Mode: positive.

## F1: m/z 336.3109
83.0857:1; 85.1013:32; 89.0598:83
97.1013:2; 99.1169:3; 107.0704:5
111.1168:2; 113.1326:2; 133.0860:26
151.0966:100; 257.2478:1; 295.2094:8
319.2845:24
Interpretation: [M+NH4]+ of C18H38O4; probably Triethylene Glycol Monododecyl Ether, CCCCCCCCCCCCOCCOCCOCCO or a near isomer. (p = 0.72). Eluted at 10.8 min.
Possible structures for C18H38O4 [M+NH4]+ (probability): Triethylene Glycol Monododecyl Ether, CCCCCCCCCCCCOCCOCCOCCO (0.72) | 2-[2-[2-(10-methylundecoxy)ethoxy]ethoxy]ethanol, CC(C)CCCCCCCCCOCCOCCOCCO (0.06) | 2-[2-[2-(3-methylundecoxy)ethoxy]ethoxy]ethanol, CCCCCCCCC(C)CCOCCOCCOCCO (0.05) | 2-[2-[2-(9-methylundecoxy)ethoxy]ethoxy]ethanol, CCC(C)CCCCCCCCOCCOCCOCCO (0.04) | 2-[2-[2-(5-methylundecoxy)ethoxy]ethoxy]ethanol, CCCCCCC(C)CCCCOCCOCCOCCO (0.03) | not listed (0.10)
Annotated peaks: 85.1013 C6H13+ | 107.0704 C4H11O3+ | 151.0966 C6H15O4+ | 319.2845 C18H39O4+

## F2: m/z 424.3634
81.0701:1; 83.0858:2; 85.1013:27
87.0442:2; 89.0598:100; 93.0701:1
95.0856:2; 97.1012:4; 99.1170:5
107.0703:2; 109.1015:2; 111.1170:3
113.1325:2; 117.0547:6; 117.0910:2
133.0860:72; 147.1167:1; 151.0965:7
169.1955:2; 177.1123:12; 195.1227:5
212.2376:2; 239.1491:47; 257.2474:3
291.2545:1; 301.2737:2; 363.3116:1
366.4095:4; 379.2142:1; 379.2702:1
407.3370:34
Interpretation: [M+NH4]+ of C22H46O6; probably Laureth-5, CCCCCCCCCCCCOCCOCCOCCOCCOCCO or a near isomer. (p = 0.82). Eluted at 10.8 min.
Possible structures for C22H46O6 [M+NH4]+ (probability): Laureth-5, CCCCCCCCCCCCOCCOCCOCCOCCOCCO (0.82) | not listed (0.18)
Annotated peaks: 85.1013 C6H13+ | 99.1170 C7H15+ | 117.0547 C5H9O3+ | 151.0965 C6H15O4+ | 195.1227 C8H19O5+ | 239.1491 C10H23O6+ | 407.3370 C22H47O6+

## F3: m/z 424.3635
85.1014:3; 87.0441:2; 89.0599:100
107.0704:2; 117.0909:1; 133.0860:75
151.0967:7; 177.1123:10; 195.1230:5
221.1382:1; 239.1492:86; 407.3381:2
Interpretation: [M+NH4]+ of C22H46O6; probably Laureth-5, CCCCCCCCCCCCOCCOCCOCCOCCOCCO or a near isomer. Class: Organooxygen compounds. (p = 0.80). Eluted at 10.9 min.
Possible structures for C22H46O6 [M+NH4]+ (probability): Laureth-5, CCCCCCCCCCCCOCCOCCOCCOCCOCCO (0.80) | not listed (0.20)
Annotated peaks: 151.0967 C6H15O4+ | 195.1230 C8H19O5+ | 239.1492 C10H23O6+

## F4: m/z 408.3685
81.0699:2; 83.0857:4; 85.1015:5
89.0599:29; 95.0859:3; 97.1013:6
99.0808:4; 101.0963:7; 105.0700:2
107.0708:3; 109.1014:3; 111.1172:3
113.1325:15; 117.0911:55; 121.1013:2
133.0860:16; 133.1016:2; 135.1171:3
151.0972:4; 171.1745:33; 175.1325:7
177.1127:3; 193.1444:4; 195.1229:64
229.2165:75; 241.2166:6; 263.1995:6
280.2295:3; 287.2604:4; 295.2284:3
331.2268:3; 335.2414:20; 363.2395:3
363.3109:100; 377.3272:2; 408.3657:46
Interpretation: Best ion formula, uncertain: C22H50NO5+. (p = 0.51). Eluted at 10.9 min.
Annotated peaks: 83.0857 C6H11+ | 85.1015 C6H13+ | 97.1013 C7H13+ | 101.0963 C6H13O+ | 113.1325 C8H17+ | 117.0911 C6H13O2+ | 171.1745 C11H23O+ | 175.1325 C9H19O3+ | 193.1444 C9H21O4+ | 195.1229 C8H19O5+ | 363.3109 C20H43O5+ | 408.3657 precursor

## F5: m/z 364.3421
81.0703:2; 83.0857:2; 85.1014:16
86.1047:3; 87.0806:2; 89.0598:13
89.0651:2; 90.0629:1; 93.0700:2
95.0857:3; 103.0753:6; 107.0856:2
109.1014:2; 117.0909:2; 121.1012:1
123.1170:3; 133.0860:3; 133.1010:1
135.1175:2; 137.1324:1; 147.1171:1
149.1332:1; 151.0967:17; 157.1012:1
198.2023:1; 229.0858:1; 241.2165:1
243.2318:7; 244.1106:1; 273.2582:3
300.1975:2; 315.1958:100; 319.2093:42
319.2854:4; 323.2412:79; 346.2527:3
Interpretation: Best ion formula, uncertain: C20H46NO4+. This scan alone may not settle the call. Some main peaks are unassigned, so the spectrum may be mixed. Eluted at 11.0 min.

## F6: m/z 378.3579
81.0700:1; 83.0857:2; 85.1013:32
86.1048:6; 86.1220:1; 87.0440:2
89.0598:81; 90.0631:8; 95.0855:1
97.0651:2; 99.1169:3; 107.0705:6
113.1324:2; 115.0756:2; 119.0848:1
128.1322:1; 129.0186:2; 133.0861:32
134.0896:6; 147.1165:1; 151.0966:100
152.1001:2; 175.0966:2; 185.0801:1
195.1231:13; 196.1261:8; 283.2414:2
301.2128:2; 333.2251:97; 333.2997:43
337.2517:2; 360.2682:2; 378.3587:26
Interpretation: [M+NH4]+ of C21H44O4; a weak lead is 2-[2-(2-pentadecoxyethoxy)ethoxy]ethanol, CCCCCCCCCCCCCCCOCCOCCOCCO or something close to it. (p = 0.51). Eluted at 11.0 min.
Possible structures for C21H44O4 [M+NH4]+ (probability): 2-[2-(2-pentadecoxyethoxy)ethoxy]ethanol, CCCCCCCCCCCCCCCOCCOCCOCCO (0.23) | not listed (0.77)
Annotated peaks: 85.1013 C6H13+ | 107.0705 C4H11O3+ | 151.0966 C6H15O4+ | 333.2997 C19H41O4+ | 378.3587 precursor

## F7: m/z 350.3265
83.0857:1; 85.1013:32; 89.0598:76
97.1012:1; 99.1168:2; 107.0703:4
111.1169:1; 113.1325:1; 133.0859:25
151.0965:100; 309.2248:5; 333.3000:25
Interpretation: [M+NH4]+ of C19H40O4; a weak lead is 2-[2-(2-tridecoxyethoxy)ethoxy]ethanol, CCCCCCCCCCCCCOCCOCCOCCO or something close to it. (p = 0.57). Eluted at 11.0 min.
Possible structures for C19H40O4 [M+NH4]+ (probability): 2-[2-(2-tridecoxyethoxy)ethoxy]ethanol, CCCCCCCCCCCCCOCCOCCOCCO (0.57) | not listed (0.43)
Annotated peaks: 85.1013 C6H13+ | 107.0703 C4H11O3+ | 151.0965 C6H15O4+ | 333.3000 C19H41O4+

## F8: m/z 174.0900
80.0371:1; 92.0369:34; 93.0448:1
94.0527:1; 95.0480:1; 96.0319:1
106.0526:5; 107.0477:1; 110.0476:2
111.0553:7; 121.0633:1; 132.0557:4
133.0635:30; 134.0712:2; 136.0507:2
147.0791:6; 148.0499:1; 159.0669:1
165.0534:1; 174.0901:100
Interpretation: Losses from the precursor: HCN to 147.0791. By mass alone: 134.0712 C7H8N3+, 132.0557 C7H6N3+. No confident formula. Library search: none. Eluted at 11.0 min.

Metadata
Source given for the study: environmental samples
MS platform: Q Exactive
Preparation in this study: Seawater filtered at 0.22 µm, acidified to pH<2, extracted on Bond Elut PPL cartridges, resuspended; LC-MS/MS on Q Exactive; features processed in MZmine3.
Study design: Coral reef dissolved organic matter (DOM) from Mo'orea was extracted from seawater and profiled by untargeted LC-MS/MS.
Setting: coral reef, Mo'orea
Method: Q Exactive LC-MS/MS, PPL extract
Material: seawater DOM (PPL extract)
Dataset: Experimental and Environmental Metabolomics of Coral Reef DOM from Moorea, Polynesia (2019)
